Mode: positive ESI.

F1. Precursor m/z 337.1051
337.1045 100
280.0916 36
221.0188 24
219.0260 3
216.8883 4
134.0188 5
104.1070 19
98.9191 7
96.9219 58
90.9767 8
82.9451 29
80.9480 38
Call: Ion formula probably C18H18NaO5+. This ion alone may not settle the call. Much of the strong signal is not assigned to this ion. RT 15 s.

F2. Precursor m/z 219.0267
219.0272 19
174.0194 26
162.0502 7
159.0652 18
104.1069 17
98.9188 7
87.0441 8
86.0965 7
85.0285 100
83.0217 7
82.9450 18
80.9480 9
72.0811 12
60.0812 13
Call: Ion formula probably C6H12KO6+. A better scan would help confirm this. RT 17 s.

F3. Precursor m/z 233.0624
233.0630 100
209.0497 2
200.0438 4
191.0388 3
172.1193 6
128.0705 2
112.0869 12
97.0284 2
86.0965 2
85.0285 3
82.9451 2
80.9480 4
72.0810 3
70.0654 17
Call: Unassigned. RT 18 s.

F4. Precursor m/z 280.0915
280.0915 40 C8H20NNaO6P+ precursor
262.1284 12
257.0272 12
221.0188 100 C5H11NaO6P+ (*CCOP(=O)([O-])OCC(O)CO)
219.0177 11
200.0440 34
191.0388 36
182.0336 14
161.0286 11
158.9966 12
146.0229 11
104.1070 70 C5H14NO+ choline
86.0965 14 C5H12N+
85.0285 17 C4H5O2+
Call: [M+Na]+ of C8H20NO6P, probably Glycero-3-phosphocholine, C[N+](C)(C)CCOP(=O)([O-])OCC(O)CO. (p = 0.76). RT 18 s.
Structure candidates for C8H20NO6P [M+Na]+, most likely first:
Glycero-3-phosphocholine, C[N+](C)(C)CCOP(=O)([O-])OCC(O)CO: 0.76
beta-glycerylphosphocholine, C[N+](C)(C)CCOP(=O)([O-])OC(CO)CO: 0.06
something else: 0.18

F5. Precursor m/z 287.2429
287.2437 28 C14H31N4O2+ precursor
269.2334 5 C14H29N4O+
172.1528 9
171.1492 100 C9H19N2O+ (*CCCCNCCCNC(C)=O)
126.0546 4 C6H8NO2+
126.0219 10
118.0861 5 C5H12NO2+
101.0790 6
100.0757 91 C5H10NO+ (*CCCNC(C)=O)
97.0285 6 C5H5O2+
85.0286 8 C4H5O2+
73.0287 4 C3H5O2+
Call: [M+H]+ of C14H30N4O2, probably N1,N12-Diacetylspermine, CC(=O)NCCCNCCCCNCCCNC(C)=O. Class: Carboximidic acids and derivatives. (p = 0.71). RT 19 s.
Structure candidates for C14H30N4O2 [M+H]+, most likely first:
N1,N12-Diacetylspermine, CC(=O)NCCCNCCCCNCCCNC(C)=O: 0.71
something else: 0.29

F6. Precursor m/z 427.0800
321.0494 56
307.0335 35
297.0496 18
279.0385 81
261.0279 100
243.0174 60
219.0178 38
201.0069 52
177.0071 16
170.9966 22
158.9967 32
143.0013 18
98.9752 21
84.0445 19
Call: Fragments with one fitting formula: 84.0445 C4H6NO+. Often a marker: 84.0445 (glutamate or glutamine fragment); isomers are possible. RT 21 s.

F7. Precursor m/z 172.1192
172.1195 20 C6H14N5O+ precursor
112.0869 64 C5H10N3+
71.0687 5
70.0654 100 C4H8N+
Call: Ion C6H14N5O+, likely [M+H]+ of C6H13N5O; structure open. (p = 0.87). RT 22 s.

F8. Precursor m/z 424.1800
293.0191 47
291.0729 10 C11H15O9+
228.0950 13
227.0915 100 C11H15O5+
211.0140 19
209.0810 57 C11H13O4+
193.0029 43
177.0547 60 C10H9O3+
168.0739 8
167.0703 92 C9H11O3+
159.0278 13
149.0597 12 C9H9O2+
86.0965 8
85.0285 9 C4H5O2+
Call: [M+NH4]+ of C17H26O11; a weak lead is COc1cc(C(O)C(CO)OC2OC(CO)C(O)C(O)C2O)cc(OC)c1O or something close to it. (p = 0.50). RT 23 s.
Structure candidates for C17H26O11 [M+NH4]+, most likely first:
COc1cc(C(O)C(O)CO)cc(OC)c1OC1OC(CO)C(O)C(O)C1O: 0.15
COc1cc(C(O)C(CO)OC2OC(CO)C(O)C(O)C2O)cc(OC)c1O: 0.13
COc1cc(C(OC2OC(CO)C(O)C(O)C2O)C(O)CO)cc(OC)c1O: 0.12
COc1cc(C(O)C(O)COC2OC(CO)C(O)C(O)C2O)cc(OC)c1O: 0.03
something else: 0.57

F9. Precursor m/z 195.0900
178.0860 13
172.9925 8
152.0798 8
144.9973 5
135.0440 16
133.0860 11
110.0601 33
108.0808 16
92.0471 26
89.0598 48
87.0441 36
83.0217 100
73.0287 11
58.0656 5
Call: Fragments with one fitting formula: 89.0598 C4H9O2+, 87.0441 C4H7O2+, 73.0287 C3H5O2+, 58.0656 C3H8N+. Often a marker: 89.0598 (polyethylene glycol unit); isomers are possible. RT 24 s.

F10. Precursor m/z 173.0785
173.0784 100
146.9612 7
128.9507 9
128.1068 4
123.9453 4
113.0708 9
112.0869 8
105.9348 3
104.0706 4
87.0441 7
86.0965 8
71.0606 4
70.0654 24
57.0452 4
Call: Fragments with one fitting formula: 113.0708 C5H9N2O+, 104.0706 C4H10NO2+, 71.0606 C3H7N2+, 70.0654 C4H8N+, 57.0452 C2H5N2+. Often a marker: 70.0654 (proline immonium); isomers are possible. RT 25 s.

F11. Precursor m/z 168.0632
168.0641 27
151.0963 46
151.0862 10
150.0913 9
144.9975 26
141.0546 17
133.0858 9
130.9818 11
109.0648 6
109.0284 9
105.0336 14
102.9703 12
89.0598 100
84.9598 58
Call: Fragments with one fitting formula: 89.0598 C4H9O2+. Often a marker: 89.0598 (polyethylene glycol unit); isomers are possible. RT 26 s.

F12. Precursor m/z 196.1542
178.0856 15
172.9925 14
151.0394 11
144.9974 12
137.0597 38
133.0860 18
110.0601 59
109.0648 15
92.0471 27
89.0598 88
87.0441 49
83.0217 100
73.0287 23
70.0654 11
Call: Ion formula probably C8H22NO4+. RT 26 s.

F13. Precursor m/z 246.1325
246.1320 30 C11H20NO5+ precursor
228.1585 32
228.1230 27 C11H18NO4+
210.1493 19
200.1281 57 C10H18NO3+
167.0711 21 C9H11O3+
153.0548 60 C8H9O3+
142.0863 100 C7H12NO2+
125.0596 24 C7H9O2+
118.0863 25 C5H12NO2+
113.0346 33
99.0440 71 C5H7O2+
86.0965 61 C5H12N+
70.0654 53 C4H8N+
Call: Ion C11H20NO5+, likely [M+H]+ of C11H19NO5; structure open. Class: Carboxylic acids and derivatives. (p = 0.73). RT 26 s.

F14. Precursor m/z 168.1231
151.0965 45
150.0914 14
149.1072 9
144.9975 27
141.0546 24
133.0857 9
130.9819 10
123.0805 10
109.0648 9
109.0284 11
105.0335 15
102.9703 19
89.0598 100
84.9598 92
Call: [M+NH4]+ of C6H14O4; best candidate, uncertain: Triethylene glycol, OCCOCCOCCO. Much of the strong signal is not assigned to this ion. RT 27 s.

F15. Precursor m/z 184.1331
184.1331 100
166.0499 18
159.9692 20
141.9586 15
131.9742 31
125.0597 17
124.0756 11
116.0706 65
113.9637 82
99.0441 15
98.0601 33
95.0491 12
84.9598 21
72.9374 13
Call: Ion C10H18NO2+, likely [M+H]+ of C10H17NO2; structure open. RT 27 s.

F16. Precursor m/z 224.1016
224.1014 100 C8H15N3NaO3+ precursor
200.9721 11
165.0527 90 C7H10NaO3+
164.0689 13 C7H11NNaO2+
155.9748 14
137.0457 12
121.0647 11
99.0439 9 C5H7O2+
93.0700 18 C7H9+
89.0597 14 C4H9O2+
87.0439 10 C4H7O2+
73.0287 36 C3H5O2+
70.0654 11 C4H8N+
58.0656 9 C3H8N+
Call: Ion formula probably C8H15N3NaO3+. (p = 0.59). RT 27 s.

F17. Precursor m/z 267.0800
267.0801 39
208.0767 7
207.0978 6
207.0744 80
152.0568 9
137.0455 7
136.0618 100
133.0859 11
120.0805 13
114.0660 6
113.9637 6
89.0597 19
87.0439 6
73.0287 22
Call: Fragments with one fitting formula: 120.0805 C8H10N+, 114.0660 C4H8N3O+, 89.0597 C4H9O2+, 87.0439 C4H7O2+, 73.0287 C3H5O2+. Often a marker: 89.0597 (polyethylene glycol unit); isomers are possible. RT 28 s.

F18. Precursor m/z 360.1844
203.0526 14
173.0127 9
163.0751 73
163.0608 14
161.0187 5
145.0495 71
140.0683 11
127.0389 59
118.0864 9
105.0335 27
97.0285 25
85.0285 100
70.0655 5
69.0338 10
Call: Fragments with one fitting formula: 118.0864 C5H12NO2+, 85.0285 C4H5O2+, 69.0338 C4H5O+. Ranked ion formulas (unconfirmed): C17H30NO5S+ (score 0.16, explains 83%). RT 28 s.

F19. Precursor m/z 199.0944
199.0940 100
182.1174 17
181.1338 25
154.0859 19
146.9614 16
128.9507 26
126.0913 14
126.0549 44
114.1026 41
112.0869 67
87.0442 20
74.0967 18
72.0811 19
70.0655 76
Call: Fragments with one fitting formula: 87.0442 C4H7O2+, 70.0655 C4H8N+. Often a marker: 70.0655 (proline immonium); isomers are possible. RT 29 s.

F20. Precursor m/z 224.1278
224.1282 88 C12H18NO3+ precursor
193.0719 10
165.0527 100
155.9747 11
137.0455 12
133.0855 8
125.0961 49 C8H13O+
121.0648 15 C8H9O+
107.0855 32 C8H11+
99.0442 12 C5H7O2+
93.0700 19 C7H9+
89.0598 21
73.0287 41 C3H5O2+
70.0655 11 C4H8N+
Call: Ion formula probably C12H18NO3+. (p = 0.72). RT 29 s.

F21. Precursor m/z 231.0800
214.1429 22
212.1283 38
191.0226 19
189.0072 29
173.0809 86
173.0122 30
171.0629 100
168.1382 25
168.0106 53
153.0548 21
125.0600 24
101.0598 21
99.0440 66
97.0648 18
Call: Fragments with one fitting formula: 125.0600 C7H9O2+. RT 29 s.

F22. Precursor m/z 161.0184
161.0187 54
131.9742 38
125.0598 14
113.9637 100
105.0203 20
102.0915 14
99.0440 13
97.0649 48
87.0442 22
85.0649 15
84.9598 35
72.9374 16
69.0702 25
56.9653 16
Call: No confident match or formula. RT 29 s.

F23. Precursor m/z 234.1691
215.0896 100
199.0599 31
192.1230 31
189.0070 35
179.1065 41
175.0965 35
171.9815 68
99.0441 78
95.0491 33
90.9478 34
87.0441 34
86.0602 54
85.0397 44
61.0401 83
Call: Ion formula probably C11H24NO4+. A better scan would help confirm this. RT 30 s.

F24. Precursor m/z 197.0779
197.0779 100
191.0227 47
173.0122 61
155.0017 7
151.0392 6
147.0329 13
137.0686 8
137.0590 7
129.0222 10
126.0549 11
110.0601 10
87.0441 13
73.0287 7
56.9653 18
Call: Ion formula probably C8H14NaO4+. A better scan would help confirm this. RT 30 s.

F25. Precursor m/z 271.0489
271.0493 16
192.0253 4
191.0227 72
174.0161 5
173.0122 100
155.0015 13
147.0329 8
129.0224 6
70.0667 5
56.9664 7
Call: Likely metal adduct ion. (p = 0.67). RT 30 s.

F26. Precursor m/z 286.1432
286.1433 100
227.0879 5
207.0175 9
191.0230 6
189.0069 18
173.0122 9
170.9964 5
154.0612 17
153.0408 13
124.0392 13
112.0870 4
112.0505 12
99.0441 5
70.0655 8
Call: Ion formula probably C17H20NO3+. A better scan would help confirm this. RT 31 s.

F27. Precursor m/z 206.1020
189.0759 11 C8H13O5+
171.0652 57 C8H11O4+
166.0861 13
161.0386 11
153.0550 10 C8H9O3+
143.0703 14 C7H11O3+
137.0458 100
129.0546 6 C6H9O3+
128.1071 7
125.0597 46 C7H9O2+
120.0808 44
99.0440 12 C5H7O2+
81.0701 13 C6H9+
71.0494 39 C4H7O+
Call: Ion C8H16NO5+, likely [M+NH4]+ of C8H12O5; structure open. (p = 0.96). RT 31 s.

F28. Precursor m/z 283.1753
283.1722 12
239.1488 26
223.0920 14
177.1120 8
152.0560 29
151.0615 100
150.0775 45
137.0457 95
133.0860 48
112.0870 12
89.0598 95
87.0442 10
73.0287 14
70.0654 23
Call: Fragments with one fitting formula: 89.0598 C4H9O2+, 73.0287 C3H5O2+, 70.0654 C4H8N+. Often a marker: 89.0598 (polyethylene glycol unit), 70.0654 (proline immonium); isomers are possible. RT 31 s.

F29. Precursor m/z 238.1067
223.1452 9
195.1229 43
181.0825 10
181.0493 19 C9H9O4+
179.0669 9
163.0753 36 C10H11O2+
133.0859 46 C6H13O3+
125.0962 23 C8H13O+
107.0491 10 C7H7O+
105.0336 39 C7H5O+
89.0598 100 C4H9O2+
73.0287 17 C3H5O2+
70.0654 16 C4H8N+
59.0496 17 C3H7O+
Call: Ion formula probably C12H16NO4+. (p = 0.68). RT 32 s.

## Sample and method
Organism or sample type: Homo sapiens
Instrument: Q Exactive
This injection: extract: ethanol-water (9:1); time: day 6; material: oral cavity swab; method: C18 reverse phase, positive ESI, Q Exactive
